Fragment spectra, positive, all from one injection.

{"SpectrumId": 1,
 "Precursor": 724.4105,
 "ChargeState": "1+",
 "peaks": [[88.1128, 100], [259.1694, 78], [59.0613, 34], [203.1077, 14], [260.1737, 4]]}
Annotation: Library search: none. No confident formula. Low-mass fragments fit 88.1128 C5H14N+, 59.0613 C2H7N2+. Observed at 270 s.

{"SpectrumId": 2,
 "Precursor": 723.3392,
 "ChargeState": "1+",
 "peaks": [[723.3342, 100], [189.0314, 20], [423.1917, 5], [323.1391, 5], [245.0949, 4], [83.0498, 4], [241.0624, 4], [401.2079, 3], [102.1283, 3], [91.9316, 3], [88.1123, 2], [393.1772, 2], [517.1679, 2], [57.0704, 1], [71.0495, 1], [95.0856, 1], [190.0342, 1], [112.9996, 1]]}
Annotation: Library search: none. No confident formula. Low-mass fragments fit 102.1283 C6H16N+, 95.0856 C7H11+, 88.1123 C5H14N+, 83.0498 C5H7O+, 57.0704 C4H9+. Observed at 276 s.

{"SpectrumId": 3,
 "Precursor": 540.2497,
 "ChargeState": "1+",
 "peaks": [[103.0395, 100, "C4H7O3+"], [315.1278, 33, "C17H25Cl2O+"], [89.0604, 17], [59.0612, 13], [540.2509, 10, "C25H44Cl2NO7+ (precursor)"], [133.0863, 9], [327.2013, 8], [359.1547, 6, "C19H29Cl2O2+"], [316.1309, 5], [73.0290, 4, "C3H5O2+"]]}
Annotation: Best ion formula, uncertain: C25H44Cl2NO7+. Estimated probability 0.64. Observed at 273 s.

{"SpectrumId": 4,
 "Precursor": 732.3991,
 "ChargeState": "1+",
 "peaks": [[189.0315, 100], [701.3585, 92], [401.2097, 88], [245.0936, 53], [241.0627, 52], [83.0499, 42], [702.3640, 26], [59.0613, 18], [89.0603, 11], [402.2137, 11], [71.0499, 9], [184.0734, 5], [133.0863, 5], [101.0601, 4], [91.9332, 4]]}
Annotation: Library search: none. No confident formula. Neutral losses: CH5N to 701.3585. Low-mass fragments fit 89.0603 C4H9O2+, 83.0499 C5H7O+, 71.0499 C4H7O+, 59.0613 C2H7N2+. Observed at 279 s.

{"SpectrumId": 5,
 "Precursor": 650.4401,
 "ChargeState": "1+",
 "peaks": [[184.0737, 100], [650.4402, 22, "C33H65NO9P+ (precursor)"], [86.0971, 14, "C5H12N+"], [125.0002, 9, "C2H6O4P+"], [59.0613, 6]]}
Annotation: Tentatively the lipid PC 25:1;O (C33H65NO9P, [M]+). Estimated probability 0.70. Observed at 270 s.

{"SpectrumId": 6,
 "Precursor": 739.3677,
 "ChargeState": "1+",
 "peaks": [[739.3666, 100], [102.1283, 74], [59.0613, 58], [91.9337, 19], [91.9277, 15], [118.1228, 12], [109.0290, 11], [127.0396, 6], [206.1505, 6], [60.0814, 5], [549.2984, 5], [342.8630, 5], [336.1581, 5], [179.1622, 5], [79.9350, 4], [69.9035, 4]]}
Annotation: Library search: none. No confident formula. Low-mass fragments fit 118.1228 C6H16NO+, 102.1283 C6H16N+, 60.0814 C3H10N+, 59.0613 C2H7N2+. Observed at 274 s.

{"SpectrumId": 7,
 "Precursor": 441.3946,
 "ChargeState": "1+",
 "peaks": [[59.0613, 100], [71.0863, 32, "C5H11+"], [111.0447, 27, "C6H7O2+"], [101.0604, 26, "C5H9O2+"], [57.0708, 22, "C4H9+"], [129.0549, 20, "C6H9O3+"], [147.0655, 17, "C6H11O4+"], [85.1019, 17, "C6H13+"], [88.1127, 15], [81.0705, 6, "C6H9+"], [89.0603, 6], [311.2589, 5, "C19H35O3+"]]}
Annotation: Likely formula C27H52O4 ([M+H]+, ion C27H53O4+). Estimated probability 0.89. Observed at 271 s.
Ranked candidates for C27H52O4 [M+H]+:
CCCCCCCCCCCCCOC(=O)CCCCC(=O)OCCCCCCCC (in silico) 14%
something else 86%

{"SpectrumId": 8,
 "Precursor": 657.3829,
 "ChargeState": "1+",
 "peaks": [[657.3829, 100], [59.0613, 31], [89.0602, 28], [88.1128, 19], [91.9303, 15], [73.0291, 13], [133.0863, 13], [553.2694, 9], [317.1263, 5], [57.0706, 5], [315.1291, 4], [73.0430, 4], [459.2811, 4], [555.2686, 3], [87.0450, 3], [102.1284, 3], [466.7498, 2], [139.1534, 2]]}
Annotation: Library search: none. No confident formula. Low-mass fragments fit 102.1284 C6H16N+, 89.0602 C4H9O2+, 88.1128 C5H14N+, 87.0450 C4H7O2+, 73.0291 C3H5O2+, 59.0613 C2H7N2+, 57.0706 C4H9+. Possible markers: 89.0602 (polyethylene glycol unit). Observed at 269 s.

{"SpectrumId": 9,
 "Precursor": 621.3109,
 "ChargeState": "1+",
 "peaks": [[621.3115, 100, "C33H51O7P2+ (precursor)"], [565.2486, 17, "C29H43O7P2+ loss of C4H8"], [433.1559, 16, "C19H31O7P2+"], [83.0499, 16, "C5H7O+"], [59.0612, 6], [227.0467, 6, "C10H12O4P+"], [69.0354, 5], [147.1171, 4, "C11H15+"], [57.0706, 4, "C4H9+"], [91.9299, 4], [566.2518, 4], [253.1358, 4], [88.1126, 3], [434.1586, 2], [69.0314, 1], [151.0158, 1, "C4H8O4P+"], [184.0736, 1], [235.1256, 1]]}
Annotation: Best ion formula, uncertain: C33H51O7P2+. Estimated probability 0.58. Observed at 272 s.
Ranked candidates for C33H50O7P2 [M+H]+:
CC(C)(C)c1ccc(OP2OCC3(CO2)COP(=O)(Oc2ccc(C(C)(C)C)cc2C(C)(C)C)OC3)c(C(C)(C)C)c1 30%
something else 70%

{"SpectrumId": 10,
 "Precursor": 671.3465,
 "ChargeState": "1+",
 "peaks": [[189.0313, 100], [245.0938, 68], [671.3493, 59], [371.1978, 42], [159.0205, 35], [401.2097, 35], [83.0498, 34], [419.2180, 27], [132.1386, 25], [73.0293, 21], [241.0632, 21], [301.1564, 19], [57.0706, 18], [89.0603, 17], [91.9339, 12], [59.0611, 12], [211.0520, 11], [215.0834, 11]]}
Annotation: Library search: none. No confident formula. Low-mass fragments fit 132.1386 C7H18NO+, 89.0603 C4H9O2+, 83.0498 C5H7O+, 73.0293 C3H5O2+, 59.0611 C2H7N2+, 57.0706 C4H9+. Possible markers: 89.0603 (polyethylene glycol unit). Observed at 279 s.

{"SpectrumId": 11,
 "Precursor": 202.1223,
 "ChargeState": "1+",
 "peaks": [[202.1229, 100, "C13H16NO+ (precursor)"], [174.0915, 38, "C11H12NO+ loss of C2H4"], [175.0951, 3]]}
Annotation: Tentatively 6-ethoxy-2,4-dimethylquinoline, CCOc1ccc2nc(C)cc(C)c2c1 (C13H15NO, [M+H]+). Estimated probability 0.66. Observed at 280 s.
Ranked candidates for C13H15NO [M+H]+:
6-ethoxy-2,4-dimethylquinoline, CCOc1ccc2nc(C)cc(C)c2c1 66%
something else 34%

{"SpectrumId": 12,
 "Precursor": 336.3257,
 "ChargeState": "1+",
 "peaks": [[59.0612, 100], [336.3275, 54, "C22H42NO+ (precursor)"], [83.0863, 41, "C6H11+"], [95.0862, 40, "C7H11+"], [81.0705, 38, "C6H9+"], [69.0706, 33, "C5H9+"], [109.1015, 29, "C8H13+"], [103.0757, 23], [319.2997, 22, "C22H39O+ loss of NH3"], [89.0603, 11], [135.1167, 11, "C10H15+"], [67.0550, 11, "C5H7+"], [97.1017, 9, "C7H13+"], [71.0862, 9, "C5H11+"], [121.1016, 9, "C9H13+"], [151.0966, 8], [57.0707, 8, "C4H9+"], [97.0651, 8, "C6H9O+"]]}
Annotation: Composition C22H42NO+; not identified further. A better scan would help confirm this. Estimated probability 0.97. Observed at 270 s.

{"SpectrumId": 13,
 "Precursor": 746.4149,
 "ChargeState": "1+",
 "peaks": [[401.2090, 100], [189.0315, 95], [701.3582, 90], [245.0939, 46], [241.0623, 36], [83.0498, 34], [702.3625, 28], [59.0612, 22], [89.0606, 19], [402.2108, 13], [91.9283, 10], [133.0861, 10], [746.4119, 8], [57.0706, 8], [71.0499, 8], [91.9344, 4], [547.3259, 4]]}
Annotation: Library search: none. No confident formula. Neutral losses: C2H7N to 701.3582. Low-mass fragments fit 89.0606 C4H9O2+, 83.0498 C5H7O+, 71.0499 C4H7O+, 59.0612 C2H7N2+, 57.0706 C4H9+. Possible markers: 89.0606 (polyethylene glycol unit). Observed at 279 s.

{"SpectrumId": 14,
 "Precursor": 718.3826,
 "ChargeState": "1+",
 "peaks": [[189.0314, 100, "C7H10O4P+"], [401.2092, 71, "C20H34O6P+"], [701.3582, 55, "C35H59O10P2+ loss of NH3"], [245.0939, 49, "C11H18O4P+"], [241.0625, 39, "C11H14O4P+"], [83.0499, 34, "C5H7O+"], [95.0861, 26, "C7H11+"], [109.0290, 19, "C6H5O2+"], [127.0392, 16, "C6H7O3+"], [161.1326, 14, "C12H17+"], [179.1432, 14, "C12H19O+"], [702.3616, 12], [402.2127, 9], [81.0706, 9, "C6H9+"], [71.0499, 9, "C4H7O+"], [67.0550, 8, "C5H7+"], [57.0707, 8, "C4H9+"], [119.0858, 8, "C9H11+"]]}
Annotation: Likely formula C35H58O10P2 ([M+NH4]+, ion C35H62NO10P2+). Estimated probability 0.72. Observed at 277 s.
Ranked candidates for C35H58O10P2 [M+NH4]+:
COP(=O)(OCC(CO)(CO)COP(=O)(OC)Oc1ccc(C(C)(C)C)cc1C(C)(C)C)Oc1ccc(C(C)(C)C)cc1C(C)(C)C (in silico) 13%
something else 87%

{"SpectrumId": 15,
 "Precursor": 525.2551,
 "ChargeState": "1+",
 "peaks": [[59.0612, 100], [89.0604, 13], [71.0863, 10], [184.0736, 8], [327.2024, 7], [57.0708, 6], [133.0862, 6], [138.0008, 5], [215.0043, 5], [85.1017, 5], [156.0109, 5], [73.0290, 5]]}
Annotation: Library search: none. No confident formula. Low-mass fragments fit 89.0604 C4H9O2+, 85.1017 C6H13+, 71.0863 C5H11+, 59.0612 C2H7N2+, 57.0708 C4H9+. Observed at 271 s.

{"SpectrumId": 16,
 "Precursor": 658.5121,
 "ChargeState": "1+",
 "peaks": [[89.0604, 100, "C4H9O2+"], [459.2787, 56], [59.0613, 49], [133.0863, 46, "C6H13O3+"], [658.5045, 32], [88.1128, 24], [177.1130, 23, "C8H17O4+"], [91.9310, 19], [73.0291, 10, "C3H5O2+"], [87.0447, 7, "C4H7O2+"], [371.0733, 6], [651.4134, 6], [274.1182, 5], [184.1750, 5], [201.0297, 5], [286.3598, 5], [250.0751, 5], [151.1637, 5]]}
Annotation: Best ion formula, uncertain: C33H72NO11+. Estimated probability 0.72. Observed at 274 s.

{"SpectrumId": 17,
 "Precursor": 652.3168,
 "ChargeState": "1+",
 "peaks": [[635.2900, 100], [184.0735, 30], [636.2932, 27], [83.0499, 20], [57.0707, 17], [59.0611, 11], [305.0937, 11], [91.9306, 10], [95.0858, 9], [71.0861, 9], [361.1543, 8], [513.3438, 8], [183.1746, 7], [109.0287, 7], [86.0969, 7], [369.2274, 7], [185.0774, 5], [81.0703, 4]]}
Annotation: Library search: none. Candidate ion formulas, none certain: C34H46N5O6S+, score 0.21. Low-mass fragments fit 95.0858 C7H11+, 86.0969 C5H12N+, 83.0499 C5H7O+, 71.0861 C5H11+, 59.0611 C2H7N2+, 57.0707 C4H9+. Observed at 280 s.

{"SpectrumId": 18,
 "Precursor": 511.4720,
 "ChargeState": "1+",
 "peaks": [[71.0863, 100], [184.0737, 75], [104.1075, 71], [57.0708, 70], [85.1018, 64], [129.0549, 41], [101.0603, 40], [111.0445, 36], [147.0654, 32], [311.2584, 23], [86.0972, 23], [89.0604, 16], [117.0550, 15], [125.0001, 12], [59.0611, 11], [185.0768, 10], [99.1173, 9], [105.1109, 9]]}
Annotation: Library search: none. No confident formula. Low-mass fragments fit 117.0550 C5H9O3+, 104.1075 C5H14NO+, 99.1173 C7H15+, 89.0604 C4H9O2+, 86.0972 C5H12N+, 85.1018 C6H13+, 71.0863 C5H11+, 59.0611 C2H7N2+, 57.0708 C4H9+. Possible markers: 104.1075 (choline), 89.0604 (polyethylene glycol unit). Observed at 276 s.

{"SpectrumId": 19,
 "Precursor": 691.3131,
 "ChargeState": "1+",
 "peaks": [[691.3141, 100, "C34H54NaO9P2+ (precursor)"], [109.0289, 24, "C6H5O2+"], [127.0391, 9, "C6H7O3+"], [181.0264, 7], [169.0500, 6, "C8H9O4+"], [59.0612, 5], [553.3415, 4], [155.1428, 4, "C10H19O+"], [91.9300, 3], [184.0738, 2], [81.0342, 1, "C5H5O+"], [81.0706, 1, "C6H9+"], [393.1801, 1], [71.0863, 1, "C5H11+"], [83.0495, 1, "C5H7O+"], [83.0861, 1, "C6H11+"], [57.0707, 1, "C4H9+"]]}
Annotation: Likely formula C34H54O9P2 ([M+Na]+, ion C34H54NaO9P2+). Another ion of the same compound would help confirm this. Estimated probability 0.79. Observed at 270 s.

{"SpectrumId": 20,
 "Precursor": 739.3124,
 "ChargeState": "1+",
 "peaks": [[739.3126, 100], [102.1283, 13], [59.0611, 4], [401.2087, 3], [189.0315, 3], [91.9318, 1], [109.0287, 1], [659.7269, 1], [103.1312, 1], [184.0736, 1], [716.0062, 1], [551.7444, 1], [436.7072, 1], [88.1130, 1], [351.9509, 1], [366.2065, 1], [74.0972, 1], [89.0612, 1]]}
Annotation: Best ion formula, uncertain: C35H58KO10P2+. Another ion of the same compound would help confirm this. Observed at 277 s.

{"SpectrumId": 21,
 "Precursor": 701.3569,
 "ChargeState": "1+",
 "peaks": [[189.0315, 100, "C7H10O4P+"], [401.2093, 66, "C20H34O6P+"], [245.0938, 44, "C11H18O4P+"], [701.3580, 33, "C35H59O10P2+ (precursor)"], [241.0625, 32, "C11H14O4P+"], [83.0498, 29, "C5H7O+"], [402.2134, 9], [57.0708, 7, "C4H9+"], [71.0500, 7, "C4H7O+"], [101.0604, 6, "C5H9O2+"], [59.0613, 4]]}
Annotation: Best ion formula, uncertain: C35H59O10P2+. Estimated probability 0.75. Observed at 275 s.

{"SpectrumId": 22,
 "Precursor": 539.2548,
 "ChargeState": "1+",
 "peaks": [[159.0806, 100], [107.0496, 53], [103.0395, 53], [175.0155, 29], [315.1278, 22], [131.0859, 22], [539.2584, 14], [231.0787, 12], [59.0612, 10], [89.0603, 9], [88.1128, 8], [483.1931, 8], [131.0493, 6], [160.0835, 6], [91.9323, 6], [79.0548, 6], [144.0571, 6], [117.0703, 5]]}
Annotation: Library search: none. Candidate ion formulas, none certain: C21H39N4O12+, score 0.08. Low-mass fragments fit 131.0859 C10H11+, 103.0395 C4H7O3+, 89.0603 C4H9O2+, 88.1128 C5H14N+, 79.0548 C6H7+, 59.0612 C2H7N2+. Observed at 279 s.

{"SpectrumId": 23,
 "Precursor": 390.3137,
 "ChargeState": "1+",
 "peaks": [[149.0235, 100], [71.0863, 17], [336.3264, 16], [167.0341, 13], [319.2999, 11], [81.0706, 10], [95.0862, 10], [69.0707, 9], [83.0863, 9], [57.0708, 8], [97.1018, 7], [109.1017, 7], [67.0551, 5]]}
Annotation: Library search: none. Candidate ion formulas, none certain: C21H45NO3P+, score 0.08. Low-mass fragments fit 109.1017 C8H13+, 97.1018 C7H13+, 95.0862 C7H11+, 83.0863 C6H11+, 81.0706 C6H9+, 71.0863 C5H11+, 69.0707 C5H9+, 57.0708 C4H9+. Observed at 272 s.

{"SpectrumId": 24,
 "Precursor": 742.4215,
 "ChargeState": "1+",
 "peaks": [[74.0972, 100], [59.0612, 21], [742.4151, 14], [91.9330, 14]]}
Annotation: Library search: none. No confident formula. Low-mass fragments fit 74.0972 C4H12N+, 59.0612 C2H7N2+. Observed at 271 s.

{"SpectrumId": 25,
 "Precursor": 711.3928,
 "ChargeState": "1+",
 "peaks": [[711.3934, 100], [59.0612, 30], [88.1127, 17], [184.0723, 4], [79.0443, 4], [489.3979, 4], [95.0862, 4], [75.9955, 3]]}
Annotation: Composition C35H60NaO13+; not identified further. Another ion of the same compound would help confirm this. Observed at 274 s.

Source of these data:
MS platform: Q-Exactive
Preparation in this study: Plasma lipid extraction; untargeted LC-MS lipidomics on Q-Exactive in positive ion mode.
Sample metadata: run type: pooled QC
Dataset: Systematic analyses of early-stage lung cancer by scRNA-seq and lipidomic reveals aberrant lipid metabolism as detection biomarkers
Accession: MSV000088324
